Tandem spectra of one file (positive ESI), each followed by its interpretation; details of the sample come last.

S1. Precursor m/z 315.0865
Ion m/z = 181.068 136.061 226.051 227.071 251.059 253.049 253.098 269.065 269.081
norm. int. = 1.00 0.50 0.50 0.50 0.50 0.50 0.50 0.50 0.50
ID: Losses from the precursor: CH2O2 to 269.081. Tentative composition C17H15O6+. This scan alone may not settle the call. Some main peaks are unassigned, so the spectrum may be mixed. It comes off at 3.7 min.

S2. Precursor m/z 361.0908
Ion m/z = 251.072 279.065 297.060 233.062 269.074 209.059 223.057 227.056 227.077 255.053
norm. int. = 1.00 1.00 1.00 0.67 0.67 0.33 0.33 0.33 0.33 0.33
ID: Tentative composition C18H17O8+. Another ion of the same compound would help confirm this. The spectrum may be mixed. It comes off at 3.7 min.

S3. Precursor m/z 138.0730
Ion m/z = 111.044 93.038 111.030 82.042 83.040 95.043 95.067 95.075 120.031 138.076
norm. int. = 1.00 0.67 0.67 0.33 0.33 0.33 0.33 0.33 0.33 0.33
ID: Losses from the precursor: HNCO to 95.067. Tentative composition C7H9N2O+. What was isolated is the M+1 isotope of that ion. The spectrum may be mixed. It comes off at 3.7 min.

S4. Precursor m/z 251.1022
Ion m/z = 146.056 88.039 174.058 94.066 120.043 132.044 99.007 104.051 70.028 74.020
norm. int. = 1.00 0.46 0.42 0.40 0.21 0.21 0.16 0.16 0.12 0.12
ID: [M+H]+ of C12H14N2O4, probably 2-acetamido-4-(2-aminophenyl)-4-oxobutanoic acid, CC(=O)NC(CC(=O)c1ccccc1N)C(=O)O. Likely class: Organooxygen compounds. It comes off at 3.7 min.
Possible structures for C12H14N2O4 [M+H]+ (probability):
2-acetamido-4-(2-aminophenyl)-4-oxobutanoic acid, CC(=O)NC(CC(=O)c1ccccc1N)C(=O)O, p=84%
none of these, p=16%

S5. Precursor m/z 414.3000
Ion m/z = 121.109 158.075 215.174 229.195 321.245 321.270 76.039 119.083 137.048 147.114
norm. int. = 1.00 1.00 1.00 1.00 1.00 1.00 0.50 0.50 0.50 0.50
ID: Tentative composition C26H40NO3+. Some main peaks are unassigned, so the spectrum may be mixed. It comes off at 3.6 min.

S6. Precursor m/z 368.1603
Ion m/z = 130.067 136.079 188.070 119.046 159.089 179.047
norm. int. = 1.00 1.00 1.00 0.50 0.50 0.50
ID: C20H22N3O4+; most likely C20H21N3O4 as [M+H]+. No structure assigned. Likely class: Carboxylic acids and derivatives. The spectrum may be mixed. It comes off at 3.7 min.
Possible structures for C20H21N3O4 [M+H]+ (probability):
YW dipeptide, NC(Cc1ccc(O)cc1)C(=O)NC(Cc1c[nH]c2ccccc12)C(=O)O, p=43%
Tryptophyltyrosine, NC(Cc1c[nH]c2ccccc12)C(=O)NC(Cc1ccc(O)cc1)C(=O)O, p=10%
NC(Cc1ccc(O)cc1)C(=O)OC(=O)C(N)Cc1c[nH]c2ccccc12, p=3%
none of these, p=44%

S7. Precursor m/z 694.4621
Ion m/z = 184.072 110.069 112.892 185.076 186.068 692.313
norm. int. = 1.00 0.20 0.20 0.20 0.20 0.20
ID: Probably PS 29:0, C35H68NO10P, as [M+H]+. It comes off at 3.6 min.

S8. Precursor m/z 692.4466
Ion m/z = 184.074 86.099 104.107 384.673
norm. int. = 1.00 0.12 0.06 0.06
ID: Tentative composition C35H67NO10P+. It comes off at 3.7 min.

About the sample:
Organism: Homo sapiens
Acquired on: ABI Sciex 6600 TripleTOF
Study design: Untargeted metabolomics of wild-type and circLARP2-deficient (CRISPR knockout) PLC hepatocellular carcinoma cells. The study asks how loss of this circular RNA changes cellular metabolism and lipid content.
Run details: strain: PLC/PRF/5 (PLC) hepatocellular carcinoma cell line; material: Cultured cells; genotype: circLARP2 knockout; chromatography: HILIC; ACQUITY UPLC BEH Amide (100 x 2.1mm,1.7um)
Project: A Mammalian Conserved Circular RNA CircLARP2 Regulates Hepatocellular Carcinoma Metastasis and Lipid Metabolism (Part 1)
